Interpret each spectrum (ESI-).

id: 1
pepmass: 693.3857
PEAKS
m/z 59.014 (I 8.6) = C2H3O2-
m/z 357.281 (I 5.8) = C24H37O2-
m/z 471.312 (I 100.0) = C29H43O5-
m/z 472.315 (I 17.6)
END
Likely formula C35H54O10 ([M+CH3COO]-, ion C37H57O12-). CE 27.5.

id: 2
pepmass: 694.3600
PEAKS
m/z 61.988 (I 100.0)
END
Candidate ion formulas, none certain: C39H52NO10-, score 0.67. CE 27.5.

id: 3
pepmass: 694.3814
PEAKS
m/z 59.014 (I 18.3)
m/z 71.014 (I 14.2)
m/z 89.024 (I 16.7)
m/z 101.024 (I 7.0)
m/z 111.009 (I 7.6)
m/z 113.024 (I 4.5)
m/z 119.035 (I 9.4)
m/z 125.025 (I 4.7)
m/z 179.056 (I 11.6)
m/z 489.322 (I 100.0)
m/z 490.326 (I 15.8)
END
Fragments with one fitting formula: 119.035 C4H7O4-, 111.009 C5H3O3-, 101.024 C4H5O3-, 89.024 C3H5O3-, 71.014 C3H3O2-, 59.014 C2H3O2-. CE 27.5.

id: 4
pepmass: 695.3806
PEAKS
m/z 71.105 (I 5.9)
m/z 78.959 (I 51.9)
m/z 81.035 (I 4.1) = C5H5O-
m/z 96.970 (I 5.1)
m/z 125.025 (I 6.0) = C6H5O3-
m/z 152.996 (I 35.1)
m/z 165.092 (I 28.6) = C10H13O2-
m/z 181.087 (I 13.5) = C10H13O3-
m/z 195.066 (I 6.2) = C10H11O4-
m/z 209.082 (I 100.0) = C11H13O4-
m/z 210.086 (I 5.2)
m/z 263.129 (I 12.4) = C15H19O4-
m/z 277.146 (I 12.7) = C16H21O4-
m/z 277.218 (I 8.6) = C18H29O2-
m/z 279.233 (I 51.7) = C18H31O2-
m/z 280.236 (I 6.7)
m/z 281.249 (I 13.0) = C18H33O2-
m/z 415.225 (I 17.4)
m/z 417.240 (I 5.2)
m/z 433.234 (I 5.9)
m/z 445.223 (I 25.5) = C25H33O7-
m/z 459.237 (I 25.9)
END
Tentative composition C40H55O10-. CE 27.5.

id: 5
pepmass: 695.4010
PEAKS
m/z 59.014 (I 12.1) = C2H3O2-
m/z 473.327 (I 100.0) = C29H45O5-
m/z 474.331 (I 18.5)
END
Likely formula C35H56O10 ([M+CH3COO]-, ion C37H59O12-). CE 27.5.

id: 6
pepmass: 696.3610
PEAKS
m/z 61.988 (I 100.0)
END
No annotation. CE 27.5.

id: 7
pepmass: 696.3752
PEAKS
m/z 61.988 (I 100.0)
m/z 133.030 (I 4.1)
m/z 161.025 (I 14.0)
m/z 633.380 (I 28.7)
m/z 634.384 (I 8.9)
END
Candidate ion formulas, none certain: C32H59NO13P-, score 0.14. CE 27.5.

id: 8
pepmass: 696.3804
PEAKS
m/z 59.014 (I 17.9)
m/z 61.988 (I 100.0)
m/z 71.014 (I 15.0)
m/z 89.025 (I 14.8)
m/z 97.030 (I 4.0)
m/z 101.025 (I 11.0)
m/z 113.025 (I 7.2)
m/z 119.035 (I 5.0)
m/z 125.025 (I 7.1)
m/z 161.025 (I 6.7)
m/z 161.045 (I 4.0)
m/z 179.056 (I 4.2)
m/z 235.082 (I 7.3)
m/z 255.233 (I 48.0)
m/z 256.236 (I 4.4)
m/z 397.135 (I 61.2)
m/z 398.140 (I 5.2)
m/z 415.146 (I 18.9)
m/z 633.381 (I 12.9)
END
Fragments with one fitting formula: 125.025 C6H5O3-, 113.025 C5H5O3-, 101.025 C4H5O3-, 89.025 C3H5O3-, 71.014 C3H3O2-, 59.014 C2H3O2-. CE 27.5.

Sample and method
Organism listed for the study: Callistemon rigidus
Mass spectrometer: Q Exactive
Data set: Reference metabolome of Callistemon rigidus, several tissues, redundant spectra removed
